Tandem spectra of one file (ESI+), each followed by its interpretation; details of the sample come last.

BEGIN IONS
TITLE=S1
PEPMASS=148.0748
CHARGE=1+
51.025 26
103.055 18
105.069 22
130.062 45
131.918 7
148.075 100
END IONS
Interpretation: Best ion formula, uncertain: C9H10NO+. RT 1141 s.
Annotated peaks: 51.025 C4H3+ (C5H7NO lost) | 103.055 C8H7+ (CH3NO lost) | 105.069 C8H9+ (HNCO lost) | 148.075 C9H10NO+ precursor

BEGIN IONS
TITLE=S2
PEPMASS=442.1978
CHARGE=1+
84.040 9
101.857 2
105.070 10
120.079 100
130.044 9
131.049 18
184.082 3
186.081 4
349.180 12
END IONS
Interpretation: C23H28N3O6+; most likely C23H27N3O6 as [M+H]+. No structure assigned. This scan alone may not settle the call. RT 1112 s.
Candidates for C23H27N3O6 [M+H]+, with the chance of each: 0.05 Glu-Phe-Phe, NC(CCC(=O)O)C(=O)NC(Cc1ccccc1)C(=O)NC(Cc1ccccc1)C(=O)O | 0.04 NC(CCC(=O)NC(Cc1ccccc1)C(=O)O)C(=O)NC(Cc1ccccc1)C(=O)O (in silico) | 0.03 NC(CCC(=O)NC(Cc1ccccc1)C(=O)NC(Cc1ccccc1)C(=O)O)C(=O)O (in silico) | 0.88 none of these
Annotated peaks: 105.070 C8H9+ | 120.079 C8H10N+ | 131.049 C9H7O+

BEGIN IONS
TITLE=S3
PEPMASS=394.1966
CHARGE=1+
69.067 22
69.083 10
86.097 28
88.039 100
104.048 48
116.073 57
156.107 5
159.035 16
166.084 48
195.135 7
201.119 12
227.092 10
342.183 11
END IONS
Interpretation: Best ion formula, uncertain: C19H28N3O6+. The call may need more than this one scan. RT 1110 s.
Candidates for C19H27N3O6 [M+H]+, with the chance of each: 0.17 Asp-Phe-Leu, CC(C)CC(NC(=O)C(Cc1ccccc1)NC(=O)C(N)CC(=O)O)C(=O)O | 0.08 Asp-Phe-Ile, CCC(C)C(NC(=O)C(Cc1ccccc1)NC(=O)C(N)CC(=O)O)C(=O)O | 0.75 none of these
Annotated peaks: 86.097 C5H12N+ | 88.039 C3H6NO2+ | 104.048 C7H6N+ | 166.084 C9H12NO2+ | 195.135 C7H19N2O4+ | 227.092 C11H15O5+

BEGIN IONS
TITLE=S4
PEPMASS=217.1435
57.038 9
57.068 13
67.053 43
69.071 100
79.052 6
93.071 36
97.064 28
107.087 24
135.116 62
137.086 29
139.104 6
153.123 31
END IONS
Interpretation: [M+H]+ of C11H20O4; a weak lead is Undecanedioic acid, O=C(O)CCCCCCCCCC(=O)O or something close to it. Likely class: Fatty Acyls. RT 1125 s.
Candidates for C11H20O4 [M+H]+, with the chance of each: 0.46 Undecanedioic acid, O=C(O)CCCCCCCCCC(=O)O | 0.54 none of these
Annotated peaks: 57.068 C4H9+ | 67.053 C5H7+ | 69.071 C5H9+ | 93.071 C7H9+ | 97.064 C6H9O+ | 107.087 C8H11+ | 135.116 C10H15+ (CH6O4 lost)

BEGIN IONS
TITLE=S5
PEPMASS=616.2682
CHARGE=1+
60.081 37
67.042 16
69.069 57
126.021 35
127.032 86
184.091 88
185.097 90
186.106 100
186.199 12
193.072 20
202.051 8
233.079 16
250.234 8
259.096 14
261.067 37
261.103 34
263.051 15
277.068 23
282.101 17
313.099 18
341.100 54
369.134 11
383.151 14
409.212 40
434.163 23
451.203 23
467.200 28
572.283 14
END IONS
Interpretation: Fragments with one fitting formula: 69.069 C5H9+, 60.081 C3H10N+. RT 1135 s.

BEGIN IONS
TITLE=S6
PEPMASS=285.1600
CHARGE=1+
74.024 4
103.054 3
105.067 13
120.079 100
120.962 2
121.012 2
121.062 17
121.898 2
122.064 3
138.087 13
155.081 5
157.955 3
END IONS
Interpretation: [M+H]+ of C17H20N2O2; best candidate, uncertain: 2-amino-N-[2-(4-hydroxyphenyl)ethyl]-3-phenylpropanamide, NC(Cc1ccccc1)C(=O)NCCc1ccc(O)cc1. RT 1135 s.
Candidates for C17H20N2O2 [M+H]+, with the chance of each: 0.61 2-amino-N-[2-(4-hydroxyphenyl)ethyl]-3-phenylpropanamide, NC(Cc1ccccc1)C(=O)NCCc1ccc(O)cc1 | 0.39 none of these
Annotated peaks: 74.024 C2H4NO2+ | 105.067 C3H9N2O2+ | 120.079 C8H10N+ | 155.081 C7H11N2O2+

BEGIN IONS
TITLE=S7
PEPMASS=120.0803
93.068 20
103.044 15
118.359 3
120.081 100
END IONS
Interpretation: Best ion formula, uncertain: C8H10N+. This scan alone may not settle the call. RT 1108 s.

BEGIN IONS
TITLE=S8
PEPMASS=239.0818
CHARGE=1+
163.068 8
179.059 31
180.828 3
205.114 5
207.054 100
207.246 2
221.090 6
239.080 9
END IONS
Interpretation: C14H11N2O2+; most likely C14H10N2O2 as [M+H]+. No structure assigned. RT 1124 s.
Candidates for C14H10N2O2 [M+H]+, with the chance of each: 0.30 methyl phenazine-1-carboxylate, COC(=O)c1cccc2nc3ccccc3nc12 | 0.09 methyl 2-(3-cyano-2-pyridinyl)benzoate, COC(=O)c1ccccc1-c1ncccc1C#N | 0.61 none of these
Annotated peaks: 179.059 C12H7N2+ (C2H4O2 lost) | 207.054 C13H7N2O+ (CH4O lost) | 239.080 C14H11N2O2+ precursor

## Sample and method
Organism: Streptomyces sp.
Instrument: 6530A Q-TOF LC/MS
This injection: strain: KL118A; latitude and longitude as deposited: 18.06 N, 89.48 W
Project: Mexican Actinobacterial Isolates
Tags: Streptomyces, Nocardia, Natural products
MassIVE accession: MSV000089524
